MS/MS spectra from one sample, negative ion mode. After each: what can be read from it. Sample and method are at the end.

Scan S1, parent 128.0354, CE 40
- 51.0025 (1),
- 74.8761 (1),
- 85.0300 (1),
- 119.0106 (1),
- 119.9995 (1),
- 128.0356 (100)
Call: Best ion formula, uncertain: C5H6NO3-. Retention 659 s.

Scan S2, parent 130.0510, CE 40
- 71.0214 (23),
- 88.0409 (100) (C3H6NO2- (loss of C2H2O)),
- 130.0512 (48) (precursor)
Call: The ion is C5H8NO3-. Class: Carboxylic acids and derivatives. A better scan would help confirm this. (p = 0.97) The spectrum may be mixed. Retention 665 s.

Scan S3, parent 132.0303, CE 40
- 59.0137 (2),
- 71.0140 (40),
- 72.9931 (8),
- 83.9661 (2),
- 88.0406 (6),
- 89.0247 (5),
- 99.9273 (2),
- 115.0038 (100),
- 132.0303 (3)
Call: Mass differences fit NH3 to 115.0038. By mass alone: 115.0038 C4H3O4-, 89.0247 C3H5O3-, 88.0406 C3H6NO2-, 72.9931 C2HO3-, 71.0140 C3H3O2-. Retention 667 s.

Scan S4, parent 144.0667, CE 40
- 59.0138 (12) (C2H3O2- (loss of C4H7NO)),
- 61.9883 (100),
- 85.0302 (9) (C4H5O2- (loss of C2H5NO)),
- 87.0091 (10) (C3H3O3- (loss of C3H7N)),
- 102.0349 (8),
- 102.0561 (27) (C4H8NO2- (loss of C2H2O)),
- 128.0356 (9) (C5H6NO3- (loss of CH4))
Call: Best ion formula, uncertain: C6H10NO3-. (p = 0.82) The spectrum may be mixed. Retention 674 s.

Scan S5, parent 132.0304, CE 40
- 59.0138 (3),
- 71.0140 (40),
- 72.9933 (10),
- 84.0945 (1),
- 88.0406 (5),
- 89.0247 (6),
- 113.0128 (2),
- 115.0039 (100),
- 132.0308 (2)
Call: Mass differences fit NH3 to 115.0039. By mass alone: 115.0039 C4H3O4-, 89.0247 C3H5O3-, 88.0406 C3H6NO2-, 72.9933 C2HO3-, 71.0140 C3H3O2-. The spectrum may be mixed. Retention 677 s.

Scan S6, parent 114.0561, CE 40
- 65.0352 (1),
- 71.0139 (3) (C3H3O2- (loss of C2H5N)),
- 114.0562 (100) (precursor)
Call: Ion C5H8NO2-, likely [M-H]- of C5H9NO2; structure open. A better scan would help confirm this. (p = 0.92). Retention 685 s.
Candidates for C5H9NO2 [M-H]-, with the chance of each: Proline, O=C(O)C1CCCN1 25%; 4-methylazetidine-2-carboxylic acid, CC1CC(C(=O)O)N1 10%; 3-aminocyclobutane-1-carboxylic acid, NC1CC(C(=O)O)C1 7%; 1-methylazetidine-2-carboxylic acid, CN1CCC1C(=O)O 4%; 2-(ethenylamino)propanoic acid, C=CNC(C)C(=O)O 4%; other 50%

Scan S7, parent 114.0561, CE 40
- 60.0617 (1),
- 63.9041 (1),
- 66.0350 (2) (C4H4N- (loss of CH4O2)),
- 71.0140 (4) (C3H3O2- (loss of C2H5N)),
- 86.0252 (2) (C3H4NO2- (loss of C2H4)),
- 87.0568 (1),
- 95.0197 (1),
- 114.0562 (100) (precursor)
Call: Likely Proline, O=C(O)C1CCCN1 (C5H9NO2, [M-H]-). Class: Carboxylic acids and derivatives. (p = 0.71). Retention 696 s.
Candidates for C5H9NO2 [M-H]-, with the chance of each: Proline, O=C(O)C1CCCN1 71%; 4-methylazetidine-2-carboxylic acid, CC1CC(C(=O)O)N1 4%; 1-methylazetidine-2-carboxylic acid, CN1CCC1C(=O)O 4%; other 21%

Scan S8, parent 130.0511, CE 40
- 88.0406 (100) (C3H6NO2- (loss of C2H2O)),
- 96.9086 (17),
- 130.0513 (28) (precursor)
Call: The ion is C5H8NO3-. A better scan would help confirm this. (p = 0.96) The spectrum may be mixed. Retention 697 s.

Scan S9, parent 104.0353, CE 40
- 60.0169 (31),
- 72.0092 (100) (C2H2NO2- (loss of CH4O)),
- 74.0249 (79) (C2H4NO2- glycinate),
- 104.0353 (49) (precursor)
Call: Likely SERINE, NC(CO)C(=O)O (C3H7NO3, [M-H]-). (p = 0.89). Retention 702 s.
Candidates for C3H7NO3 [M-H]-, with the chance of each: SERINE, NC(CO)C(=O)O 89%; other 11%

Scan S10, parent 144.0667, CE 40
- 57.0345 (19) (C3H5O- (loss of C3H5NO2)),
- 59.0137 (55) (C2H3O2- (loss of C4H7NO)),
- 61.9882 (99),
- 75.9060 (18),
- 85.0301 (34) (C4H5O2- (loss of C2H5NO)),
- 87.0089 (27) (C3H3O3- (loss of C3H7N)),
- 102.0347 (24),
- 102.0558 (100) (C4H8NO2- (loss of C2H2O)),
- 128.0356 (47) (C5H6NO3- (loss of CH4)),
- 129.0193 (35)
Call: Best ion formula, uncertain: C6H10NO3-. (p = 0.82). Retention 709 s.

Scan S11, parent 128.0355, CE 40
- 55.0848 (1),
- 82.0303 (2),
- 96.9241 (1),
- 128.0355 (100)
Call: Best ion formula, uncertain: C5H6NO3-. Retention 725 s.

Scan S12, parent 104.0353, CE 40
- 59.0137 (34) (C2H3O2- acetate or sugar cross-ring ion),
- 60.0171 (43),
- 72.0092 (91) (C2H2NO2- (loss of CH4O)),
- 74.0249 (100) (C2H4NO2- glycinate),
- 101.0197 (28),
- 104.0355 (55) (precursor)
Call: Likely SERINE, NC(CO)C(=O)O (C3H7NO3, [M-H]-). Class: Carboxylic acids and derivatives. (p = 0.87). Retention 725 s.
Candidates for C3H7NO3 [M-H]-, with the chance of each: SERINE, NC(CO)C(=O)O 87%; other 13%

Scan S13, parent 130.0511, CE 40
- 61.9998 (14),
- 62.9927 (15),
- 86.0613 (22) (C4H8NO- (loss of CO2)),
- 88.0407 (100) (C3H6NO2- (loss of C2H2O)),
- 130.0507 (54) (precursor)
Call: Best ion formula, uncertain: C5H8NO3-. (p = 0.90) The spectrum may be mixed. Retention 744 s.

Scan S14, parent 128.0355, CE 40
- 84.0456 (2) (C4H6NO- (loss of CO2)),
- 108.0284 (1),
- 128.0355 (100) (precursor)
Call: The ion is C5H6NO3-. A better scan would help confirm this. (p = 0.98). Retention 749 s.

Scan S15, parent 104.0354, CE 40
- 60.0170 (52),
- 63.9835 (46),
- 72.0094 (60) (C2H2NO2- (loss of CH4O)),
- 74.0244 (50) (C2H4NO2- (loss of CH2O)),
- 104.0354 (100) (precursor)
Call: Ion C3H6NO3-, likely [M-H]- of C3H7NO3; structure open. (p = 0.77). Retention 751 s.
Candidates for C3H7NO3 [M-H]-, with the chance of each: SERINE, NC(CO)C(=O)O 48%; 2,3-dihydroxypropanamide, NC(=O)C(O)CO 9%; other 43%

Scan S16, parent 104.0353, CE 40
- 60.0172 (38),
- 72.0091 (100) (C2H2NO2- (loss of CH4O)),
- 74.0249 (62) (C2H4NO2- glycinate),
- 104.0351 (75) (precursor)
Call: Likely SERINE, NC(CO)C(=O)O (C3H7NO3, [M-H]-). Class: Carboxylic acids and derivatives. (p = 0.89). Retention 763 s.
Candidates for C3H7NO3 [M-H]-, with the chance of each: SERINE, NC(CO)C(=O)O 89%; other 11%

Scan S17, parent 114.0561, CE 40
- 50.0559 (1),
- 64.9233 (1),
- 66.0350 (2) (C4H4N- (loss of CH4O2)),
- 71.0139 (2) (C3H3O2- (loss of C2H5N)),
- 88.1237 (1),
- 88.9667 (1),
- 114.0562 (100) (precursor)
Call: Ion C5H8NO2-, likely [M-H]- of C5H9NO2; structure open. Class: Carboxylic acids and derivatives. A better scan would help confirm this. (p = 0.92). Retention 764 s.
Candidates for C5H9NO2 [M-H]-, with the chance of each: 4-methylazetidine-2-carboxylic acid, CC1CC(C(=O)O)N1 9%; Allylglycine, C=CCC(N)C(=O)O 5%; Proline, O=C(O)C1CCCN1 4%; other 82%

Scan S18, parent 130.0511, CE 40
- 88.0407 (100) (C3H6NO2- (loss of C2H2O)),
- 92.0968 (24),
- 130.0510 (48) (precursor)
Call: The ion is C5H8NO3-. A better scan would help confirm this. (p = 0.97) The spectrum may be mixed. Retention 776 s.

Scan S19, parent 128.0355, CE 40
- 70.0714 (1),
- 82.0301 (3) (C4H4NO- (loss of CH2O2)),
- 128.0355 (100) (precursor)
Call: The ion is C5H6NO3-. A better scan would help confirm this. (p = 0.92). Retention 781 s.

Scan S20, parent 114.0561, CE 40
- 66.0350 (2) (C4H4N- (loss of CH4O2)),
- 70.0299 (1) (C3H4NO- (loss of C2H4O)),
- 71.0139 (2) (C3H3O2- (loss of C2H5N)),
- 72.0093 (1) (C2H2NO2- (loss of C3H6)),
- 78.9379 (1),
- 114.0562 (100) (precursor)
Call: Ion C5H8NO2-, likely [M-H]- of C5H9NO2; structure open. (p = 0.70). Retention 808 s.
Candidates for C5H9NO2 [M-H]-, with the chance of each: 4-methyloxetane-2-carboxamide, CC1CC(C(N)=O)O1 13%; other 87%

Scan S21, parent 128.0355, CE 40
- 64.9878 (1),
- 82.0303 (2) (C4H4NO- (loss of CH2O2)),
- 84.0463 (2) (C4H6NO- (loss of CO2)),
- 128.0355 (100) (precursor)
Call: The ion is C5H6NO3-. Class: Carboxylic acids and derivatives. A better scan would help confirm this. (p = 0.98). Retention 813 s.

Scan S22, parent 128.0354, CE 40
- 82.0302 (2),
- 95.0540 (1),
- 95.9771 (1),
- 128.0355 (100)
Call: Best ion formula, uncertain: C5H6NO3-. Retention 823 s.

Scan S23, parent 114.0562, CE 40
- 66.0349 (1) (C4H4N- (loss of CH4O2)),
- 71.0139 (5) (C3H3O2- (loss of C2H5N)),
- 87.0668 (2),
- 114.0561 (100) (precursor)
Call: Best ion formula, uncertain: C5H8NO2-. (p = 0.78). Retention 861 s.

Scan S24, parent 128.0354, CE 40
- 84.0458 (2) (C4H6NO- (loss of CO2)),
- 123.0446 (1),
- 128.0355 (100) (precursor)
Call: The ion is C5H6NO3-. A better scan would help confirm this. (p = 0.98). Retention 866 s.

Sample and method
Organism: Mus musculus
Mass spectrometer: Thermo Q Exactive Orbitrap
Study design: Tests whether myeloid arginase-1 activity drives arginine depletion in the pancreatic tumor microenvironment. Orthotopic pancreatic tumors were grown in myeloid Arg1 knockout mice versus floxed controls, or in mice given the arginase inhibitor CB-1158 versus vehicle. Amino acids in tumor interstitial fluid were measured.
Sample: dose: 100 mg/kg; material: tumor interstitial fluid (pancreatic ductal adenocarcinoma); treatment: arginase inhibitor CB-1158; time: 2 hours after treatment; chromatography: HILIC; XBridge Amide (100 x 4.6mm,3.5um)
Dataset: HPLC-MS-MS analysis amino acid levels in PDAC IF samples upon arginase inhibition
Accession: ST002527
